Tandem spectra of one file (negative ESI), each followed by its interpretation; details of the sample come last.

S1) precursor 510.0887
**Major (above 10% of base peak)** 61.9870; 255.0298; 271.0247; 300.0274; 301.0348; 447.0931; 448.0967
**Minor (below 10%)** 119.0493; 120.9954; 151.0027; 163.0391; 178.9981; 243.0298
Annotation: Ion formula probably C21H20NO14-. Collision energy 27.5.
Peak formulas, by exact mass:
- m/z 301.0348 C15H9O7-
- m/z 300.0274 C15H8O7-•
- m/z 243.0298 C13H7O5-

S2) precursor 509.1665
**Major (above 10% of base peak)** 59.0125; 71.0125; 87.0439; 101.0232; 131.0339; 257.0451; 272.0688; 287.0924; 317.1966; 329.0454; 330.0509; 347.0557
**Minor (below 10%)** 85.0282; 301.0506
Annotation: Composition C24H29O12-; not identified further. Collision energy 27.5.

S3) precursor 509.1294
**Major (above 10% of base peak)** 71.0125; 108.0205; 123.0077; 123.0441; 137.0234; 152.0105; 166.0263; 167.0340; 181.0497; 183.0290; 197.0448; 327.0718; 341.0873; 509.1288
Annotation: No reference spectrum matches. No confident formula. Low-mass fragments fit 166.0263 C6H4N3O3-, 108.0205 C4H2N3O-. Collision energy 27.5.

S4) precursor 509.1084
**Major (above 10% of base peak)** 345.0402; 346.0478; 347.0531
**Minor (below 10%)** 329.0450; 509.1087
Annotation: C26H21O11-; most likely C26H22O11 as [M-H]-. No structure assigned. Collision energy 27.5.

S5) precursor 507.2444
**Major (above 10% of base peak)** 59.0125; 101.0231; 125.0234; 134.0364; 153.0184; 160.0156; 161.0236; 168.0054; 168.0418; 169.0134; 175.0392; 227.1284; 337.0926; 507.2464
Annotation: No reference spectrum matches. No confident formula. Low-mass fragments fit 168.0418 C6H6N3O3-. Collision energy 27.5.

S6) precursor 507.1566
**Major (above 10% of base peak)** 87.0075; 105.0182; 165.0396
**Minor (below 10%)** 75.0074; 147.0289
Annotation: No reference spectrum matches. Candidate ion formulas, none certain: C22H29N4O6P2- (96% of fragment height). Collision energy 27.5.

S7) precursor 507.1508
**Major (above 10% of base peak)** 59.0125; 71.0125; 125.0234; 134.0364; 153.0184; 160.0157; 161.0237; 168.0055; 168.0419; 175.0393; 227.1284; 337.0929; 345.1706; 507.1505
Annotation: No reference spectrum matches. No confident formula. Low-mass fragments fit 168.0419 C6H6N3O3-. Collision energy 27.5.

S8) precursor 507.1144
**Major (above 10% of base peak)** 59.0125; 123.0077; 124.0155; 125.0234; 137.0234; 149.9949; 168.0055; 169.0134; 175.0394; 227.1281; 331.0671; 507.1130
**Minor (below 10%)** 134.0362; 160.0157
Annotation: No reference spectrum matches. No confident formula. Collision energy 27.5.

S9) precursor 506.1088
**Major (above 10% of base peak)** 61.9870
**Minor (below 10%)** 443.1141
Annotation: Likely inorganic or metal-containing ion. Collision energy 27.5.

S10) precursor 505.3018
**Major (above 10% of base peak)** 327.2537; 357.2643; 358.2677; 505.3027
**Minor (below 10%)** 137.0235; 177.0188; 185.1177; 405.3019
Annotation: Ion formula probably C25H45O10-. The call may need more than this one scan. Collision energy 27.5.
Peak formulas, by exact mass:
- m/z 505.3027 C25H45O10- precursor
- m/z 357.2643 C20H37O5-
- m/z 327.2537 C19H35O4-
- m/z 185.1177 C10H17O3-
- m/z 177.0188 C9H5O4-

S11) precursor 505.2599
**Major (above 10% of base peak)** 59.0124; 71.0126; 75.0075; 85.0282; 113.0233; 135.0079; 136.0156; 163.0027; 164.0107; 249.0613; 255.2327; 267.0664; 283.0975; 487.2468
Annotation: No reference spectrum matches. No confident formula. Collision energy 27.5.

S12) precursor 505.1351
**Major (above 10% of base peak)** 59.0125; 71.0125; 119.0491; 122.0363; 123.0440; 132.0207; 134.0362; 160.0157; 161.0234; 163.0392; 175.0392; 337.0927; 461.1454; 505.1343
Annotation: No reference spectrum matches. No confident formula. Losses from the precursor: CO2 to 461.1454. Low-mass fragments fit 122.0363 C5H4N3O-. Collision energy 27.5.

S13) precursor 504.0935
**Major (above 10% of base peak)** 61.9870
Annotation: Likely inorganic or metal-containing ion. Collision energy 27.5.

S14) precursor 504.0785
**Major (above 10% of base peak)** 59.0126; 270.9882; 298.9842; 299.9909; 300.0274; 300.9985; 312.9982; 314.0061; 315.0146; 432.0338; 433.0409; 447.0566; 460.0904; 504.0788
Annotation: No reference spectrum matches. No confident formula. Losses from the precursor: CO2 to 460.0904, C8H13NO5 to 300.9985. Collision energy 27.5.

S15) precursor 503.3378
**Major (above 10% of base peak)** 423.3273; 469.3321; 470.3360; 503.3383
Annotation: Composition C30H47O6-; not identified further. Collision energy 27.5.

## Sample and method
Study organism: Carya illinoinensis
Mass spectrometer: Q Exactive
Study: Reference metabolome of Carya illinoinensis, several tissues, redundant spectra removed
